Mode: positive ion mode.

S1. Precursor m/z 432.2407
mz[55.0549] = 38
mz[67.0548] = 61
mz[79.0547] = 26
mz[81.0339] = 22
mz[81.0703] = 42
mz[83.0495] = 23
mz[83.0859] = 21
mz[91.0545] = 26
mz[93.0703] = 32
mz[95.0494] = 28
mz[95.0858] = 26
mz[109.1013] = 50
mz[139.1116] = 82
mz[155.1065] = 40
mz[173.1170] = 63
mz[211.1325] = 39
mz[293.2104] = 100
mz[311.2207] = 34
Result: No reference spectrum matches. Formula candidates: C21H38NO6S+ (92% of fragment height). If right, neutral C21H37NO6S, [M+H]+. Assuming C21H38NO6S+: fragments: 293.2104 C18H29O3+, 211.1325 C12H19O3+, 173.1170 C9H17O3+, 155.1065 C9H15O2+, 139.1116 C9H15O+, 109.1013 C8H13+, 95.0858 C7H11+, 95.0494 C6H7O+, 93.0703 C7H9+, 91.0545 C7H7+, 83.0859 C6H11+, 83.0495 C5H7O+, 81.0703 C6H9+, 81.0339 C5H5O+, 79.0547 C6H7+, 67.0548 C5H7+, 55.0549 C4H7+. Elutes at 2.6 min.

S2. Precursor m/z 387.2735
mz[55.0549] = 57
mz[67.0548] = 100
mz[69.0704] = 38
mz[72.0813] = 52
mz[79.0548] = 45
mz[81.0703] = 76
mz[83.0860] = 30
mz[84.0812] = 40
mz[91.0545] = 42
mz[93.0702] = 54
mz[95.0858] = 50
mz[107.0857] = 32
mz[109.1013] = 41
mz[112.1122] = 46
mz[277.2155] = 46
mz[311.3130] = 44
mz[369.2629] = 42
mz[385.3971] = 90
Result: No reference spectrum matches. No confident formula. Small ions: 112.1122 C7H14N+, 109.1013 C8H13+, 107.0857 C8H11+, 95.0858 C7H11+, 93.0702 C7H9+, 91.0545 C7H7+, 84.0812 C5H10N+, 83.0860 C6H11+, 81.0703 C6H9+, 79.0548 C6H7+, 72.0813 C4H10N+, 69.0704 C5H9+, 67.0548 C5H7+, 55.0549 C4H7+. Possible markers: 91.0545 (benzyl or tropylium), 84.0812 (lysine or pipecolate immonium). Elutes at 2.6 min.

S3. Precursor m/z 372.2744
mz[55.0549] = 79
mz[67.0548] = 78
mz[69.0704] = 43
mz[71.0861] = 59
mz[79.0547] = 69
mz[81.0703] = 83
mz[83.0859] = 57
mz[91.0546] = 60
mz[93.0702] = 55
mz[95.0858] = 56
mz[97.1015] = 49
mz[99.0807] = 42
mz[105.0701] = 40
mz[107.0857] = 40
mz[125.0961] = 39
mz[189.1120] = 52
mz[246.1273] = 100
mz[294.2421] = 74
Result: Tentative composition C20H38NO5+. (p = 0.83). Elutes at 2.5 min.
Assigned peaks: m/z 55.0549 C4H7+; m/z 67.0548 C5H7+; m/z 69.0704 C5H9+; m/z 71.0861 C5H11+; m/z 79.0547 C6H7+; m/z 81.0703 C6H9+; m/z 83.0859 C6H11+; m/z 91.0546 C7H7+; m/z 93.0702 C7H9+; m/z 95.0858 C7H11+; m/z 97.1015 C7H13+; m/z 99.0807 C6H11O+; m/z 105.0701 C8H9+; m/z 107.0857 C8H11+; m/z 125.0961 C8H13O+; m/z 189.1120 C9H17O4+; m/z 294.2421 C18H32NO2+ (loss of C2H6O3)

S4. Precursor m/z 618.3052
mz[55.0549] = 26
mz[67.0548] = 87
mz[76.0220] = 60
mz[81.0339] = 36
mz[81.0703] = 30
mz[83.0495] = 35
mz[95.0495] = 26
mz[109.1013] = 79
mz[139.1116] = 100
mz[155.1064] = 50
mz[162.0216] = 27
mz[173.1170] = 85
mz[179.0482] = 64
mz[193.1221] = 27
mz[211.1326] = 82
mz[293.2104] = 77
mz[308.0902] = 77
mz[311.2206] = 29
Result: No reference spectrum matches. Formula candidates: C28H48N3O10S+ (100% of fragment height). Small ions: 109.1013 C8H13+, 95.0495 C6H7O+, 83.0495 C5H7O+, 81.0703 C6H9+, 81.0339 C5H5O+, 67.0548 C5H7+, 55.0549 C4H7+. Elutes at 2.6 min.

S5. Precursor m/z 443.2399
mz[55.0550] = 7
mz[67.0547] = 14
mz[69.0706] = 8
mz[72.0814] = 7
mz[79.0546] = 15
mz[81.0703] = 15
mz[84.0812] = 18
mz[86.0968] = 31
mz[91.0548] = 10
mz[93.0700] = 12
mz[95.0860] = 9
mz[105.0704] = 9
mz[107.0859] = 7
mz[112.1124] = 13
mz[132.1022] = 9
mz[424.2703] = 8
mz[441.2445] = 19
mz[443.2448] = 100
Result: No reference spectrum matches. No confident formula. Small ions: 132.1022 C6H14NO2+, 112.1124 C7H14N+, 107.0859 C8H11+, 105.0704 C8H9+, 95.0860 C7H11+, 93.0700 C7H9+, 91.0548 C7H7+, 86.0968 C5H12N+, 84.0812 C5H10N+, 81.0703 C6H9+, 79.0546 C6H7+, 72.0814 C4H10N+, 69.0706 C5H9+, 67.0547 C5H7+, 55.0550 C4H7+. Possible markers: 91.0548 (benzyl or tropylium), 84.0812 (lysine or pipecolate immonium). Elutes at 2.6 min.

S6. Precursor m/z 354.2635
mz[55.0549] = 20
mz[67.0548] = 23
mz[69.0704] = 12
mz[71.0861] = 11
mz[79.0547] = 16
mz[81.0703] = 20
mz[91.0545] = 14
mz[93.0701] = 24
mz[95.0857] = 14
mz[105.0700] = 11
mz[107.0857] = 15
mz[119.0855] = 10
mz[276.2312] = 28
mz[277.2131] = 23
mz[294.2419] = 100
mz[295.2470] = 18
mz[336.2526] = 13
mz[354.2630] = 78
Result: Ion formula C20H36NO4+; adduct and structure open. (p = 1.00). Elutes at 2.6 min.
Assigned peaks: m/z 55.0549 C4H7+; m/z 67.0548 C5H7+; m/z 69.0704 C5H9+; m/z 71.0861 C5H11+; m/z 79.0547 C6H7+; m/z 81.0703 C6H9+; m/z 91.0545 C7H7+; m/z 93.0701 C7H9+; m/z 95.0857 C7H11+; m/z 105.0700 C8H9+; m/z 107.0857 C8H11+; m/z 119.0855 C9H11+; m/z 336.2526 C20H34NO3+ (loss of H2O); m/z 354.2630 C20H36NO4+ precursor

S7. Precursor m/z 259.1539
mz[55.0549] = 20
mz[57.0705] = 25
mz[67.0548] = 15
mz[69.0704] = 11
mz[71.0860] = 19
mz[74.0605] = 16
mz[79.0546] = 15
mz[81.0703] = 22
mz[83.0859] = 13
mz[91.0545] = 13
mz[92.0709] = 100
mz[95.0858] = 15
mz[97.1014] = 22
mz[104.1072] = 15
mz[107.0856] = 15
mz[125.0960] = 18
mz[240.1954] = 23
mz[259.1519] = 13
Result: Likely formula C13H22O5 ([M+H]+, ion C13H23O5+). This scan alone may not settle the call. (p = 0.80). Elutes at 2.6 min.
Assigned peaks: m/z 55.0549 C4H7+; m/z 57.0705 C4H9+; m/z 67.0548 C5H7+; m/z 69.0704 C5H9+; m/z 71.0860 C5H11+; m/z 79.0546 C6H7+; m/z 81.0703 C6H9+; m/z 83.0859 C6H11+; m/z 91.0545 C7H7+; m/z 95.0858 C7H11+; m/z 97.1014 C7H13+; m/z 107.0856 C8H11+; m/z 125.0960 C8H13O+; m/z 259.1519 C13H23O5+ precursor
Chance of each structure for C13H22O5 [M+H]+: COC(=O)CCCCCCCC(=O)OCC1CO1 (in silico): 0.04; 9-[(3-methyloxiran-2-yl)methoxy]-9-oxononanoic acid, CC1OC1COC(=O)CCCCCCCC(=O)O: 0.04; 10-(oxiran-2-ylmethoxy)-10-oxodecanoic acid, O=C(O)CCCCCCCCC(=O)OCC1CO1: 0.03; none of these: 0.89

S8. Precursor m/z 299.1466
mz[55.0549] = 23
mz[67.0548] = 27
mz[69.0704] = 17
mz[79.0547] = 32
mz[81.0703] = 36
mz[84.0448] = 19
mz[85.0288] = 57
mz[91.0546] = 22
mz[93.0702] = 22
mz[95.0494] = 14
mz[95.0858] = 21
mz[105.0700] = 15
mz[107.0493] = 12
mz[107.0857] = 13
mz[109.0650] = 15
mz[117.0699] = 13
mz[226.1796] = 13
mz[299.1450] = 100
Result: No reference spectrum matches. No confident formula. Small ions: 117.0699 C9H9+, 109.0650 C7H9O+, 107.0857 C8H11+, 107.0493 C7H7O+, 105.0700 C8H9+, 95.0858 C7H11+, 95.0494 C6H7O+, 93.0702 C7H9+, 91.0546 C7H7+, 85.0288 C4H5O2+, 84.0448 C4H6NO+, 81.0703 C6H9+, 79.0547 C6H7+, 69.0704 C5H9+, 67.0548 C5H7+, 55.0549 C4H7+. Possible markers: 91.0546 (benzyl or tropylium), 84.0448 (glutamate or glutamine fragment). Elutes at 2.6 min.

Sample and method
Organism: Mus musculus
MS platform: Q Exactive Plus
Run details: health: healthy; method: C8 column, positive mode, Q Exactive Plus; strain: C3H/HeJ; material: oesophagus; treatment: uninfected, no treatment; time: 17 days after infection
Dataset: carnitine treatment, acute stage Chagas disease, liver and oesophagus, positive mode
